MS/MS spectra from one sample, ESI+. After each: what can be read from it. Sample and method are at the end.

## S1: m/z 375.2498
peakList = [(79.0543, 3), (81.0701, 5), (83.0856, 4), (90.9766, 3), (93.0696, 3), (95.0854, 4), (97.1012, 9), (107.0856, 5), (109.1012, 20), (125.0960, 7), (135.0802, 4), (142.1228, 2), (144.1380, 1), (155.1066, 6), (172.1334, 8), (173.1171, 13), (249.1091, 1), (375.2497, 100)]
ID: Small ions: 173.1171 C9H17O3+, 109.1012 C8H13+, 97.1012 C7H13+. Eluted at 10.8 min.

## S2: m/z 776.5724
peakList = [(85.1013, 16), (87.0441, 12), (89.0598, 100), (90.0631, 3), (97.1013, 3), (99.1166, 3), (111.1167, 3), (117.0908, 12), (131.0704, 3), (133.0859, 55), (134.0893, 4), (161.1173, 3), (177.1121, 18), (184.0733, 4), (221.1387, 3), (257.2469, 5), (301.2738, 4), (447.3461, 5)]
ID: Small ions: 133.0859 C6H13O3+, 89.0598 C4H9O2+, 85.1013 C6H13+. Possible markers: 133.0859 (polyethylene glycol unit), 89.0598 (polyethylene glycol unit). Eluted at 10.8 min.

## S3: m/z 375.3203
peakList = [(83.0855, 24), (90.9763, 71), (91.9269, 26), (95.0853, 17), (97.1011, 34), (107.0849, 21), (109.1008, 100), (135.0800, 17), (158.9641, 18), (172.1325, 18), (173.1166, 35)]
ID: Small ions: 109.1008 C8H13+, 97.1011 C7H13+, 83.0855 C6H11+. Eluted at 10.8 min.

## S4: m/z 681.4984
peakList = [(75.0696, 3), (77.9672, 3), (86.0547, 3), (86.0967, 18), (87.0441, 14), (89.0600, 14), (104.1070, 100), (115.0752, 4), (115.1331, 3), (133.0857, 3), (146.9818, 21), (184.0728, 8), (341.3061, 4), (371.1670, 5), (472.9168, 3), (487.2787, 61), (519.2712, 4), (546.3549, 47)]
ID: Small ions: 104.1070 C5H14NO+, 89.0600 C4H9O2+, 86.0967 C5H12N+. Possible markers: 104.1070 (choline). Eluted at 10.8 min.

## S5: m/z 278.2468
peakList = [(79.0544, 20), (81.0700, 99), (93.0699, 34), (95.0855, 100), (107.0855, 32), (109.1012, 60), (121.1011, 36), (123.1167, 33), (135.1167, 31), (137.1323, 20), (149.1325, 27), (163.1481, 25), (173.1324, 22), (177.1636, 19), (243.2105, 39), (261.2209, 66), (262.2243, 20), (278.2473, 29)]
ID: Small ions: 109.1012 C8H13+, 95.0855 C7H11+, 81.0700 C6H9+. Eluted at 10.8 min.

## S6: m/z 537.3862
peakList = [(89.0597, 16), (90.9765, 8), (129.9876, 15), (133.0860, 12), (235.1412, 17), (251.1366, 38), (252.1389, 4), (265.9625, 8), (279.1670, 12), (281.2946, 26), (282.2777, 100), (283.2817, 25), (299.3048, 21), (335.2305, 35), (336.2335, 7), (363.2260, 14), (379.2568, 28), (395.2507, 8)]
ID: Small ions: 133.0860 C6H13O3+, 89.0597 C4H9O2+. Possible markers: 89.0597 (polyethylene glycol unit). Eluted at 10.9 min.

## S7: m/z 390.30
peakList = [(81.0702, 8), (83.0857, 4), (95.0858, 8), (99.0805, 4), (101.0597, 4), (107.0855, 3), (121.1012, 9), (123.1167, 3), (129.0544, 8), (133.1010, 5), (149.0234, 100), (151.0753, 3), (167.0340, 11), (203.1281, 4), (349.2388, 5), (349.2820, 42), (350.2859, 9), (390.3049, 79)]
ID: Small ions: 121.1012 C9H13+, 95.0858 C7H11+, 81.0702 C6H9+. Eluted at 10.9 min.

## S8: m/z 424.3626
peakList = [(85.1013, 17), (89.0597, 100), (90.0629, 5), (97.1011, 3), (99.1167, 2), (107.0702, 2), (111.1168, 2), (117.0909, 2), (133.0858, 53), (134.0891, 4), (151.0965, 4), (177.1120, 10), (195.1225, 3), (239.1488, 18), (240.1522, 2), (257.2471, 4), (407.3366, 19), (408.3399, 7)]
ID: Small ions: 133.0858 C6H13O3+, 89.0597 C4H9O2+, 85.1013 C6H13+. Possible markers: 133.0858 (polyethylene glycol unit), 89.0597 (polyethylene glycol unit). Eluted at 10.9 min.

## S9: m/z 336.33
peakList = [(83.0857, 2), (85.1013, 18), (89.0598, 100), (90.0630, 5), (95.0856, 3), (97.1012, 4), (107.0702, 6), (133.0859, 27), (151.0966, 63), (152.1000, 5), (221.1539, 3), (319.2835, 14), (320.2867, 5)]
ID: Small ions: 133.0859 C6H13O3+, 89.0598 C4H9O2+, 85.1013 C6H13+. Possible markers: 133.0859 (polyethylene glycol unit), 89.0598 (polyethylene glycol unit). Eluted at 10.9 min.

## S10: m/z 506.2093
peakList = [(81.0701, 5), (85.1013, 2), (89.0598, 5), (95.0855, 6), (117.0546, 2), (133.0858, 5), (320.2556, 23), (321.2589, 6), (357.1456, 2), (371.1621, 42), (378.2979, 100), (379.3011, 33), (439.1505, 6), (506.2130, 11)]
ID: Small ions: 133.0858 C6H13O3+, 95.0855 C7H11+, 81.0701 C6H9+. Eluted at 10.9 min.

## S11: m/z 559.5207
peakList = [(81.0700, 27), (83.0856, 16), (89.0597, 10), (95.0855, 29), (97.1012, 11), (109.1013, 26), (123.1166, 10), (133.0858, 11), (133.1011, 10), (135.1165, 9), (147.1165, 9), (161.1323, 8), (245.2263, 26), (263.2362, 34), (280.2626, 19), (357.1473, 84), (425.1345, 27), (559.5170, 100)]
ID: Small ions: 109.1013 C8H13+, 95.0855 C7H11+, 81.0700 C6H9+. Eluted at 10.9 min.

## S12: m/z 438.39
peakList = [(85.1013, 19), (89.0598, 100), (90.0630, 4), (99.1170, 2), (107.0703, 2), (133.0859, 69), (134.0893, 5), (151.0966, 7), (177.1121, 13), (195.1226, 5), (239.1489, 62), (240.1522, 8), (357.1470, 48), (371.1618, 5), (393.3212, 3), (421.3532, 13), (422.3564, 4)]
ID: Small ions: 133.0859 C6H13O3+, 89.0598 C4H9O2+, 85.1013 C6H13+. Possible markers: 133.0859 (polyethylene glycol unit), 89.0598 (polyethylene glycol unit). Eluted at 10.9 min.

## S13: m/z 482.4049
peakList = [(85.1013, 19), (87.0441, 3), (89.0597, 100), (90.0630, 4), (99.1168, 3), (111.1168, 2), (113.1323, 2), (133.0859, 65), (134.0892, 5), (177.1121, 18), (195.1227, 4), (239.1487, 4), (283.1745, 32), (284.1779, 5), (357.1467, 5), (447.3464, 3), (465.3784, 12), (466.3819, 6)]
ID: Small ions: 133.0859 C6H13O3+, 89.0597 C4H9O2+, 85.1013 C6H13+. Possible markers: 133.0859 (polyethylene glycol unit), 89.0597 (polyethylene glycol unit). Eluted at 10.9 min.

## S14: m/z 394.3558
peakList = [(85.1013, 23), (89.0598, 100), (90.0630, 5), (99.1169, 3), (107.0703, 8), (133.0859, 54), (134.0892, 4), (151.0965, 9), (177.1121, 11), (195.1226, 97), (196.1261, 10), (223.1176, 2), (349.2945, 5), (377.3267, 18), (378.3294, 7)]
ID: Small ions: 133.0859 C6H13O3+, 89.0598 C4H9O2+, 85.1013 C6H13+. Possible markers: 133.0859 (polyethylene glycol unit), 89.0598 (polyethylene glycol unit). Eluted at 11.0 min.

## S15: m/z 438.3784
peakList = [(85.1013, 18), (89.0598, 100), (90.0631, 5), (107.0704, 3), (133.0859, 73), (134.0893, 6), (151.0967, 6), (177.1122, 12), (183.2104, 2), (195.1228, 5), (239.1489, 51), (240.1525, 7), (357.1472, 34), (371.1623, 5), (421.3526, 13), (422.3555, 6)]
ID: Small ions: 133.0859 C6H13O3+, 89.0598 C4H9O2+, 85.1013 C6H13+. Possible markers: 133.0859 (polyethylene glycol unit), 89.0598 (polyethylene glycol unit). Eluted at 11.0 min.

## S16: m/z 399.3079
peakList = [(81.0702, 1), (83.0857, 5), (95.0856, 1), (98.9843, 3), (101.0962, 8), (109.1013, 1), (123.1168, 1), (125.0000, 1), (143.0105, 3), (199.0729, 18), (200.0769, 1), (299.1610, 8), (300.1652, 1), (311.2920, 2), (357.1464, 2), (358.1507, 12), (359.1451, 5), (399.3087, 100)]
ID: Small ions: 101.0962 C6H13O+, 95.0856 C7H11+, 83.0857 C6H11+. Eluted at 11.0 min.

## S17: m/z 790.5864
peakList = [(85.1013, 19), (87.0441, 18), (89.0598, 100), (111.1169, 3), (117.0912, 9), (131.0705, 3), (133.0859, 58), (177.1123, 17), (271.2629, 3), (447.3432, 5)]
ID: Small ions: 133.0859 C6H13O3+, 89.0598 C4H9O2+, 85.1013 C6H13+. Possible markers: 133.0859 (polyethylene glycol unit), 89.0598 (polyethylene glycol unit). Eluted at 11.0 min.

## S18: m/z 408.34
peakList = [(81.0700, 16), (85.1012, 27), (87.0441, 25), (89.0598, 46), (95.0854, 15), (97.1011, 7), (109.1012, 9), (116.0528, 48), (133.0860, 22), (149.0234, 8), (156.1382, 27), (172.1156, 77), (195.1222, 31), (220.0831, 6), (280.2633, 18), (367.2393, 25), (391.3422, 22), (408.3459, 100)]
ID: Small ions: 156.1382 C9H18NO+, 89.0598 C4H9O2+, 85.1012 C6H13+. Possible markers: 89.0598 (polyethylene glycol unit). Eluted at 11.0 min.

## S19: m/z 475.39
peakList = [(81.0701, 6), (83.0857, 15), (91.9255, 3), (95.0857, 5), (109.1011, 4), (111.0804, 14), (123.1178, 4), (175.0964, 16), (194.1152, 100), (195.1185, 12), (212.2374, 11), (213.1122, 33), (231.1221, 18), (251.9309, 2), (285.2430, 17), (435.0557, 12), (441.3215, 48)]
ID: Small ions: 111.0804 C7H11O+, 83.0857 C6H11+, 81.0701 C6H9+. Eluted at 11.0 min.

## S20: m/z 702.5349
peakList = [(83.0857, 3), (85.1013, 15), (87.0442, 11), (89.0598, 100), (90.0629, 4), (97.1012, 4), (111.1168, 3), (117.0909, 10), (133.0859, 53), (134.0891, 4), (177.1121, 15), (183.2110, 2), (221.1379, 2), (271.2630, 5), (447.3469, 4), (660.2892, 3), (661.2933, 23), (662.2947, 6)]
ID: Small ions: 133.0859 C6H13O3+, 89.0598 C4H9O2+, 85.1013 C6H13+. Possible markers: 133.0859 (polyethylene glycol unit), 89.0598 (polyethylene glycol unit). Eluted at 11.0 min.

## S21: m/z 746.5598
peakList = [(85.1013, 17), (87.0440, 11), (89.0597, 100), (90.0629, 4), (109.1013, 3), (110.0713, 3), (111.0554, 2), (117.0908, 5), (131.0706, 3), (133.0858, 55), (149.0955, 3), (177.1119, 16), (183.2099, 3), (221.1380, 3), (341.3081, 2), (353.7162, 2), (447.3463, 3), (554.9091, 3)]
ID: Small ions: 133.0858 C6H13O3+, 89.0597 C4H9O2+, 85.1013 C6H13+. Possible markers: 133.0858 (polyethylene glycol unit), 89.0597 (polyethylene glycol unit). Eluted at 11.0 min.

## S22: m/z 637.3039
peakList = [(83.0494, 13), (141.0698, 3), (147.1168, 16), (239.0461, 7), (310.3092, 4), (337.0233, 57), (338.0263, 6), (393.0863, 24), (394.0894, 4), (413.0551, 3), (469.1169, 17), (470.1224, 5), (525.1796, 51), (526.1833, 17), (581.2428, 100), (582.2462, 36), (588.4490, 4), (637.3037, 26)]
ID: Small ions: 147.1168 C11H15+, 83.0494 C5H7O+. Eluted at 11.0 min.

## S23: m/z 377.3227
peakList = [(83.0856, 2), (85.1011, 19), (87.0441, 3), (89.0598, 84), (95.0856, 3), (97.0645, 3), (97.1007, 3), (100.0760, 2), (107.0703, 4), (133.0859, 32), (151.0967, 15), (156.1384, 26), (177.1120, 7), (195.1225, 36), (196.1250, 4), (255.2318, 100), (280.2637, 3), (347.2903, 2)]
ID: Small ions: 156.1384 C9H18NO+, 133.0859 C6H13O3+, 89.0598 C4H9O2+. Possible markers: 133.0859 (polyethylene glycol unit), 89.0598 (polyethylene glycol unit). Eluted at 11.1 min.

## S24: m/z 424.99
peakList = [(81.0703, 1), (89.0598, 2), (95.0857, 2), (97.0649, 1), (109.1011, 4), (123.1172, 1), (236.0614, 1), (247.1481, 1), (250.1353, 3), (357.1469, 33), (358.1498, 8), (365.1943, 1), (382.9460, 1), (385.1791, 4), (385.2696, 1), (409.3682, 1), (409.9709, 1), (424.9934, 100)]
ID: Small ions: 109.1011 C8H13+, 95.0857 C7H11+. Eluted at 11.1 min.

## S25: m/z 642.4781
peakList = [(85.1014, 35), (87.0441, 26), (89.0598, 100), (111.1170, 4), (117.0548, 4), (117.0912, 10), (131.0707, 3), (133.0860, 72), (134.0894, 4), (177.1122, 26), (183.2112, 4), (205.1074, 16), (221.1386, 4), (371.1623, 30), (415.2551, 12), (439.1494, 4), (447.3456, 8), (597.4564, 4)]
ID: Small ions: 133.0860 C6H13O3+, 89.0598 C4H9O2+, 85.1014 C6H13+. Possible markers: 133.0860 (polyethylene glycol unit), 89.0598 (polyethylene glycol unit). Eluted at 11.1 min.

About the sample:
Source given for the study: environmental samples
Acquired on: Q Exactive
Study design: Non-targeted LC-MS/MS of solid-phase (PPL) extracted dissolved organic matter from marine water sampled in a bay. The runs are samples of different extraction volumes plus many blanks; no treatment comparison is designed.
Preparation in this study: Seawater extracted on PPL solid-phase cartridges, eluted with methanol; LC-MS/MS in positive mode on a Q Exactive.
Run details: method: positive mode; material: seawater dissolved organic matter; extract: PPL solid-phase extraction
Project: Marine DOM Hawaii K-Bay Survey
Accession: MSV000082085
